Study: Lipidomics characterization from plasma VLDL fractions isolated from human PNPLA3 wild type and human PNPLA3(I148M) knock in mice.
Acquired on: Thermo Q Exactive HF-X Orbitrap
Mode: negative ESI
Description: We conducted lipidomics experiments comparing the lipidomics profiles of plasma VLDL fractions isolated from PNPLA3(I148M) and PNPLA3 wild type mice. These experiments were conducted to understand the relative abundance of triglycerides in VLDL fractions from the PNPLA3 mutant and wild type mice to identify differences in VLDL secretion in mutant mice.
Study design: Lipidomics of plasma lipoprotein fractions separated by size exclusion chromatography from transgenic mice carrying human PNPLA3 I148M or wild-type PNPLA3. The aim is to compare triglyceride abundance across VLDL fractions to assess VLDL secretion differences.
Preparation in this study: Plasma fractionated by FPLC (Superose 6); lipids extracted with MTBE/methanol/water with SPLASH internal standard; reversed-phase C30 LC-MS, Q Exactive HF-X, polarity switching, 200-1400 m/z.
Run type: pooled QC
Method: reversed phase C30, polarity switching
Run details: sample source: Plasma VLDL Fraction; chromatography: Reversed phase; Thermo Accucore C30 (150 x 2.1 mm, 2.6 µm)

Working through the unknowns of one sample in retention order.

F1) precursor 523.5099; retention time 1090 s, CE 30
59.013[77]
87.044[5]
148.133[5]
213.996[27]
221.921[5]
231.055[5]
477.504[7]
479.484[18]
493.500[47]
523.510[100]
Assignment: Best ion formula, uncertain: C34H67O3-.

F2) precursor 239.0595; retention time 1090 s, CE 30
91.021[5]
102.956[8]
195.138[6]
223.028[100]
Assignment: Formula candidates: C11H12ClN2O2- 0.46; C8H15O6S- 0.13. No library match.

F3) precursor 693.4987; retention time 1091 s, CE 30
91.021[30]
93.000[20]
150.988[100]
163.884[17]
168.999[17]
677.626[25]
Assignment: Formula candidates: C37H73O9S- 0.08. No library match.

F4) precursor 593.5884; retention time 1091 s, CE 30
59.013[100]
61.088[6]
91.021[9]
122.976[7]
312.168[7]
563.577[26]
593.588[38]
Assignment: Best ion formula, uncertain: C39H77O3-.

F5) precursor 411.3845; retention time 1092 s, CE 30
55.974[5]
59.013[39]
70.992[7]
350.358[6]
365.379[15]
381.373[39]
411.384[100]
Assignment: The ion is C26H51O3-.

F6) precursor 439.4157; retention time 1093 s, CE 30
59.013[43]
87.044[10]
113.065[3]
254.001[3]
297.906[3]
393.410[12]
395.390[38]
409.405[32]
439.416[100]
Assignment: The ion is C28H55O3-.

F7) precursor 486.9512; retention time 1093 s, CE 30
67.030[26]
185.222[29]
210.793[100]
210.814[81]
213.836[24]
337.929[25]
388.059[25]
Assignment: Likely inorganic or metal-containing ion. The spectrum may be mixed.

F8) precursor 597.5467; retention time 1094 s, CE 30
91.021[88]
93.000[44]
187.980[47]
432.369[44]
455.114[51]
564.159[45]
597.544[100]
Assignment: The ion is C37H73O5-. This ion alone may not settle the call. Much of the strong signal is not assigned to this ion.

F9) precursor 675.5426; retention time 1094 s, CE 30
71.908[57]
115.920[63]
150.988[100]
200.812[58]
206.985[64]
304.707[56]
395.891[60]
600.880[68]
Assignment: Likely inorganic or metal-containing ion.

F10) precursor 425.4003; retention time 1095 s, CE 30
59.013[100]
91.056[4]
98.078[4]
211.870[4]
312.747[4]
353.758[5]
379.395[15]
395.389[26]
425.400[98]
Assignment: The ion is C27H53O3-.

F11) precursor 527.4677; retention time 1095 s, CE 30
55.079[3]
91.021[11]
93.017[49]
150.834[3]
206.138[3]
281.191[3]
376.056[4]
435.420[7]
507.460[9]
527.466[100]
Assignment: Best ion formula, uncertain: C32H63O5-. This ion alone may not settle the call.

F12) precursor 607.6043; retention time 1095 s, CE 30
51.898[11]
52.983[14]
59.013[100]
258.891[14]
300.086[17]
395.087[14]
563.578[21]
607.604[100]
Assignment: Best ion formula, uncertain: C40H79O3-. A better scan would help confirm this.
Peak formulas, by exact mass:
m/z 607.604 C40H79O3- precursor
m/z 59.013 C2H3O2-

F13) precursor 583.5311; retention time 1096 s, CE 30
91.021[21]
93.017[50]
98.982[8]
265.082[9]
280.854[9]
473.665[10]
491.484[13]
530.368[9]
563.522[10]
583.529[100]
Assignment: Best ion formula, uncertain: C36H71O5-. This ion alone may not settle the call. The spectrum may be mixed.

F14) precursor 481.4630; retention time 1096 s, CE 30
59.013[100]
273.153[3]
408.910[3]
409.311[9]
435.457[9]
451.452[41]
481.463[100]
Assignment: The ion is C31H61O3-.

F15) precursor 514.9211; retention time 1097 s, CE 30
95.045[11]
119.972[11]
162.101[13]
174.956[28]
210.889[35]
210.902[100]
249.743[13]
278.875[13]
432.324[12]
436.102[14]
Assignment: Likely inorganic or metal-containing ion.

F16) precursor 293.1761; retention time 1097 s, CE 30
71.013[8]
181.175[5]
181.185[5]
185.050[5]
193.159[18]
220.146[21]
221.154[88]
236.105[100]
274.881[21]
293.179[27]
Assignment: [M-H]- of C17H26O4; a weak lead is CC(C)(C)C1=CC(O)(CCC(=O)O)C=C(C(C)(C)C)C1=O or something close to it.
Ranked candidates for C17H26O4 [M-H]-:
CC(C)(C)C1=CC(O)(CCC(=O)O)C=C(C(C)(C)C)C1=O, p=33%
2-(3,5-ditert-butyl-4-hydroxyphenoxy)propanoic acid, CC(Oc1cc(C(C)(C)C)c(O)c(C(C)(C)C)c1)C(=O)O, p=10%
none of these, p=57%
Peak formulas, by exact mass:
m/z 293.179 C17H25O4- precursor
m/z 236.105 C13H16O4-•
m/z 221.154 C14H21O2- (loss of C3H4O2)
m/z 220.146 C14H20O2-•
m/z 193.159 C13H21O-

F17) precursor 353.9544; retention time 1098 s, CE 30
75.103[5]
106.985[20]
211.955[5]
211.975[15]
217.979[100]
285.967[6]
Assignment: Likely inorganic or metal-containing ion.

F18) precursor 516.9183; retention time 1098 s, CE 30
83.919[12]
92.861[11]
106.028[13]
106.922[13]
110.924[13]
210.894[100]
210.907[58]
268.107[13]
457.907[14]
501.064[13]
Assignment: Likely inorganic or metal-containing ion.

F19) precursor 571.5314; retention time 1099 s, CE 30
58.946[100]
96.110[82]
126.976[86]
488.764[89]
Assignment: Likely inorganic or metal-containing ion.

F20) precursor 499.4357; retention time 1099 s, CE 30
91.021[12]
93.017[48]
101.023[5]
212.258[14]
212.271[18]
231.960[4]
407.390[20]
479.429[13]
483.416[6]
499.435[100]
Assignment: Best ion formula, uncertain: C30H59O5-. This ion alone may not settle the call.

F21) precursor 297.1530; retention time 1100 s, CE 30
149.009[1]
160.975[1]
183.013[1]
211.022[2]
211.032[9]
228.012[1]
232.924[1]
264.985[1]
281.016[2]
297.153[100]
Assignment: Best ion formula, uncertain: C16H25O3S-. This spectrum alone may not be enough to confirm it.

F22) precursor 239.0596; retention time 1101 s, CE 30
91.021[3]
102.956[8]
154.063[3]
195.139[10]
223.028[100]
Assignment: Formula candidates: C8H15O6S- 0.64; C11H12ClN2O2- 0.18. If right, neutral C8H16O6S, [M-H]-. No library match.

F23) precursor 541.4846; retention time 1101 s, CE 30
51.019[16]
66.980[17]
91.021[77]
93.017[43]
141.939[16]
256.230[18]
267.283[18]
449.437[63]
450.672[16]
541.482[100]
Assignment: The ion is C33H65O5-. This ion alone may not settle the call. Much of the strong signal is not assigned to this ion.

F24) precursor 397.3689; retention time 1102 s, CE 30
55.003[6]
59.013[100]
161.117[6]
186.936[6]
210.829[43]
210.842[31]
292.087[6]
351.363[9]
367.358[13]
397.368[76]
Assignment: The ion is C25H49O3-.

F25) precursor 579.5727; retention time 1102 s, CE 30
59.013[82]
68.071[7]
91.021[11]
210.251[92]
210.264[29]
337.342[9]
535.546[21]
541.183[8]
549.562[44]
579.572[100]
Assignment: Best ion formula, uncertain: C38H75O3-.

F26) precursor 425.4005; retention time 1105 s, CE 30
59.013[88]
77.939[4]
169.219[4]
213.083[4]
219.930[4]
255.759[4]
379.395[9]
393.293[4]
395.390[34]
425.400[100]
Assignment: The ion is C27H53O3-.

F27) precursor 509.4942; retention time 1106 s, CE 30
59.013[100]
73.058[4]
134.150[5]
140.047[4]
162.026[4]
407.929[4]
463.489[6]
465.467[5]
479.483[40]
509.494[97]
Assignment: Best ion formula, uncertain: C33H65O3-.

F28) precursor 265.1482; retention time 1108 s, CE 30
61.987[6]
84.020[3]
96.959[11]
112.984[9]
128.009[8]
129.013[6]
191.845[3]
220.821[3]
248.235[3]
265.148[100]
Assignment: The ion is C12H25O4S-.

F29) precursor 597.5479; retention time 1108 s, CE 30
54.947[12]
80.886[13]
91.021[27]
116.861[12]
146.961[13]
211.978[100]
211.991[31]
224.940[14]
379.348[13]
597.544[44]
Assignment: Likely inorganic or metal-containing ion.

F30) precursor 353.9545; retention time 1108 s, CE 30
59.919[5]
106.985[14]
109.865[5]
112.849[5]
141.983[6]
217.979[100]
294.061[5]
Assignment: Likely inorganic or metal-containing ion.

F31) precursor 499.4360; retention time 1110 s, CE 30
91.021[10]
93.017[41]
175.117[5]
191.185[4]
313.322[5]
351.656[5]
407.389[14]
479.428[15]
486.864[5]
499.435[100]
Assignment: Best ion formula, uncertain: C30H59O5-. This ion alone may not settle the call.

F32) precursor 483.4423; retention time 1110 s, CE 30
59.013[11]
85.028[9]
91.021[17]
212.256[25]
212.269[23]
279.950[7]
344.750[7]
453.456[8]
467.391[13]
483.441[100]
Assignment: Best ion formula, uncertain: C30H59O4-. The spectrum may be mixed.

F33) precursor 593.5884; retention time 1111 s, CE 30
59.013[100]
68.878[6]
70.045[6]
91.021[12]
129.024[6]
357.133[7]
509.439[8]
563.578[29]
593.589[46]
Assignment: Best ion formula, uncertain: C39H77O3-.
Peak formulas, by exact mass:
m/z 593.589 C39H77O3- precursor
m/z 563.578 C38H75O2- (loss of CH2O)
m/z 59.013 C2H3O2-

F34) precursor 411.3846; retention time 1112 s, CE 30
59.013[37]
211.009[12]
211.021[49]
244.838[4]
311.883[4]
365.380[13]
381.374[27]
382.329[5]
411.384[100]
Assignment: Best ion formula, uncertain: C26H51O3-.
